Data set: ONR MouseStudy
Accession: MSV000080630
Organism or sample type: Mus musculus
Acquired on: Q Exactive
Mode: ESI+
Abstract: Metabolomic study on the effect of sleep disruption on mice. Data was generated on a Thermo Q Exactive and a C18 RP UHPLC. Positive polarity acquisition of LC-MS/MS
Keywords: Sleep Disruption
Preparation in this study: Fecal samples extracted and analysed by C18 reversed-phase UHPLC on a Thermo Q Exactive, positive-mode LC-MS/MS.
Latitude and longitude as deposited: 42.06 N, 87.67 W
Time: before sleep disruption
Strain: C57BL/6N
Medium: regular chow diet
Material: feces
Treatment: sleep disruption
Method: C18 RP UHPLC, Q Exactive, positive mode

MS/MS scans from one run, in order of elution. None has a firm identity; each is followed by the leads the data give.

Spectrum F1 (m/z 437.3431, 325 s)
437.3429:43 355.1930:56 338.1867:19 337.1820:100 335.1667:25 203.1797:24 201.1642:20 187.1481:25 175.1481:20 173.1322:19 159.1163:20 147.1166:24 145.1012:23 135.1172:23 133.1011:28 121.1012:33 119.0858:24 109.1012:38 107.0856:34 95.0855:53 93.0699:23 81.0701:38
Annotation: The ion is C30H45O2+.
Ranked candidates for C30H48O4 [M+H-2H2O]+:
- 12% Hederagenin, CC1(C)CCC2(C(=O)O)CCC3(C)C(=CCC4C5(C)CCC(O)C(C)(CO)C5CCC43C)C2C1
- 88% not listed
Peak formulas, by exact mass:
- 437.3429 = precursor
- 203.1797 = C15H23+
- 201.1642 = C15H21+
- 187.1481 = C14H19+
- 175.1481 = C13H19+
- 173.1322 = C13H17+
- 159.1163 = C12H15+
- 147.1166 = C11H15+
- 145.1012 = C11H13+
- 135.1172 = C10H15+
- 133.1011 = C10H13+
- 119.0858 = C9H11+
- 109.1012 = C8H13+
- 107.0856 = C8H11+
- 95.0855 = C7H11+
- 93.0699 = C7H9+
- 81.0701 = C6H9+

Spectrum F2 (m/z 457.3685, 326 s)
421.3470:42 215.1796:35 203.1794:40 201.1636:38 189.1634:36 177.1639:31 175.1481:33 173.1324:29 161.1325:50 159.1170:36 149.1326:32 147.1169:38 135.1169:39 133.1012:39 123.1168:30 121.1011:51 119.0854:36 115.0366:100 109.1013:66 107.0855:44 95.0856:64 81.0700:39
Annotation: C30H49O3+; most likely C30H48O3 as [M+H]+. No structure assigned.
Ranked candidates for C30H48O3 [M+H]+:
- 20% Ursolic acid, CC1CCC2(C(=O)O)CCC3(C)C(=CCC4C5(C)CCC(O)C(C)(C)C5CCC43C)C2C1C
- 8% Katonic acid, CC1(C(=O)O)CCC2(C)CCC3(C)C(=CCC4C5(C)CCC(O)C(C)(C)C5CCC43C)C2C1
- 5% Oleanolic acid, CC1(C)CCC2(C(=O)O)CCC3(C)C(=CCC4C5(C)CCC(O)C(C)(C)C5CCC43C)C2C1
- 4% Betulinic Acid, C=C(C)C1CCC2(C(=O)O)CCC3(C)C(CCC4C5(C)CCC(O)C(C)(C)C5CCC43C)C12
- 63% not listed
Peak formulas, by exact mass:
- 421.3470 = C30H45O+
- 215.1796 = C16H23+
- 203.1794 = C15H23+
- 201.1636 = C15H21+
- 189.1634 = C14H21+
- 177.1639 = C13H21+
- 175.1481 = C13H19+
- 173.1324 = C13H17+
- 161.1325 = C12H17+
- 159.1170 = C12H15+
- 149.1326 = C11H17+
- 147.1169 = C11H15+
- 135.1169 = C10H15+
- 133.1012 = C10H13+
- 123.1168 = C9H15+
- 119.0854 = C9H11+
- 109.1013 = C8H13+
- 107.0855 = C8H11+
- 95.0856 = C7H11+
- 81.0700 = C6H9+

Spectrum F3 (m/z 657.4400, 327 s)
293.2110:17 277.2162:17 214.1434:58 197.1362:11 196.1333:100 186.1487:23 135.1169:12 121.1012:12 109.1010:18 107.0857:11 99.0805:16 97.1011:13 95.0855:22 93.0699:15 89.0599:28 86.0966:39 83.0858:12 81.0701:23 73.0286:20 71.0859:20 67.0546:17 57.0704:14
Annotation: Likely Enniatin B, CC(C)C1OC(=O)C(C(C)C)N(C)C(=O)C(C(C)C)OC(=O)C(C(C)C)N(C)C(=O)C(C(C)C)OC(=O)C(C(C)C)N(C)C1=O (C33H57N3O9, [M+NH4]+).
Ranked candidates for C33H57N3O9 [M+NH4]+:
- 80% Enniatin B, CC(C)C1OC(=O)C(C(C)C)N(C)C(=O)C(C(C)C)OC(=O)C(C(C)C)N(C)C(=O)C(C(C)C)OC(=O)C(C(C)C)N(C)C1=O
- 20% not listed
Peak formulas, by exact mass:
- 293.2110 = C18H29O3+
- 277.2162 = C18H29O2+
- 214.1434 = C11H20NO3+
- 196.1333 = C11H18NO2+
- 186.1487 = C10H20NO2+
- 135.1169 = C10H15+
- 109.1010 = C8H13+
- 107.0857 = C8H11+
- 99.0805 = C6H11O+
- 97.1011 = C7H13+
- 95.0855 = C7H11+
- 93.0699 = C7H9+
- 86.0966 = C5H12N+
- 83.0858 = C6H11+
- 81.0701 = C6H9+
- 73.0286 = C3H5O2+
- 71.0859 = C5H11+
- 67.0546 = C5H7+
- 57.0704 = C4H9+

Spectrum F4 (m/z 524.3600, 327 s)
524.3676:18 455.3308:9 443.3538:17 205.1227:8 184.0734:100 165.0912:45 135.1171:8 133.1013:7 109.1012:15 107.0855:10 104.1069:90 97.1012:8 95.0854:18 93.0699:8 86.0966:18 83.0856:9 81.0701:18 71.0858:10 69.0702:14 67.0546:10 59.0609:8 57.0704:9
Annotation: By mass alone: 135.1171 C10H15+, 133.1013 C10H13+, 109.1012 C8H13+, 107.0855 C8H11+, 104.1069 C5H14NO+, 97.1012 C7H13+, 95.0854 C7H11+, 93.0699 C7H9+, 86.0966 C5H12N+, 83.0856 C6H11+, 81.0701 C6H9+, 71.0858 C5H11+, 69.0702 C5H9+, 67.0546 C5H7+, 59.0609 C2H7N2+, 57.0704 C4H9+. Often a marker: 104.1069 (choline); isomers are possible.

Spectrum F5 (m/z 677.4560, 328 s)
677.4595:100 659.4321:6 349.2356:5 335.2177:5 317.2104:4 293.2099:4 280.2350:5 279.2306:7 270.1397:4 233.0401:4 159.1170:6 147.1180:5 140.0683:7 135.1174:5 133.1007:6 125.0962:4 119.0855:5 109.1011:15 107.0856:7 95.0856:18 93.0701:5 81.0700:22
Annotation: By mass alone: 159.1170 C12H15+, 147.1180 C11H15+, 135.1174 C10H15+, 119.0855 C9H11+, 109.1011 C8H13+, 107.0856 C8H11+, 95.0856 C7H11+, 93.0701 C7H9+, 81.0700 C6H9+.

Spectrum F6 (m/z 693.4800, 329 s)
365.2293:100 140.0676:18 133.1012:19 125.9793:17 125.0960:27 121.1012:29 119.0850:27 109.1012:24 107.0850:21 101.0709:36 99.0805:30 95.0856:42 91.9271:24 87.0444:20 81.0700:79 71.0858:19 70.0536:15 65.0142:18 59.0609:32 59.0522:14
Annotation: Tentative composition C34H70NaO12+. This ion alone may not settle the call.
Peak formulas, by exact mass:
- 133.1012 = C10H13+
- 125.0960 = C8H13O+
- 119.0850 = C9H11+
- 109.1012 = C8H13+
- 107.0850 = C8H11+
- 99.0805 = C6H11O+
- 95.0856 = C7H11+
- 87.0444 = C4H7O2+
- 81.0700 = C6H9+
- 71.0858 = C5H11+

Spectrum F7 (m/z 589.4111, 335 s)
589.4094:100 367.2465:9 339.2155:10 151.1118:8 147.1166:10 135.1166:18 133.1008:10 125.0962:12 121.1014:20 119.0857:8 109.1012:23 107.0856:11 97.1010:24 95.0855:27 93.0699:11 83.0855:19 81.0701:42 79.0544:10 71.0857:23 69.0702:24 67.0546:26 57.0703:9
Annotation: By mass alone: 147.1166 C11H15+, 135.1166 C10H15+, 119.0857 C9H11+, 109.1012 C8H13+, 107.0856 C8H11+, 97.1010 C7H13+, 95.0855 C7H11+, 93.0699 C7H9+, 83.0855 C6H11+, 81.0701 C6H9+, 79.0544 C6H7+, 71.0857 C5H11+, 69.0702 C5H9+, 67.0546 C5H7+, 57.0703 C4H9+.

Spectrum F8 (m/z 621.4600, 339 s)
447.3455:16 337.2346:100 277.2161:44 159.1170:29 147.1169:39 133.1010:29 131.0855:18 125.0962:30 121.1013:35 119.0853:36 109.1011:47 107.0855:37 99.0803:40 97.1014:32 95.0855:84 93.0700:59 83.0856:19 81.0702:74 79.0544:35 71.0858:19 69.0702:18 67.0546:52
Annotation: By mass alone: 159.1170 C12H15+, 147.1169 C11H15+, 133.1010 C10H13+, 131.0855 C10H11+, 119.0853 C9H11+, 109.1011 C8H13+, 107.0855 C8H11+, 97.1014 C7H13+, 95.0855 C7H11+, 93.0700 C7H9+, 83.0856 C6H11+, 81.0702 C6H9+, 79.0544 C6H7+, 71.0858 C5H11+, 69.0702 C5H9+, 67.0546 C5H7+. Formula candidates: C33H65O10+ 0.20.

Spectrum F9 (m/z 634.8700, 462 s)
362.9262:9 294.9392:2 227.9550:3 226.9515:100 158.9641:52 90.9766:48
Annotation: Reads as inorganic or metal-containing ion.
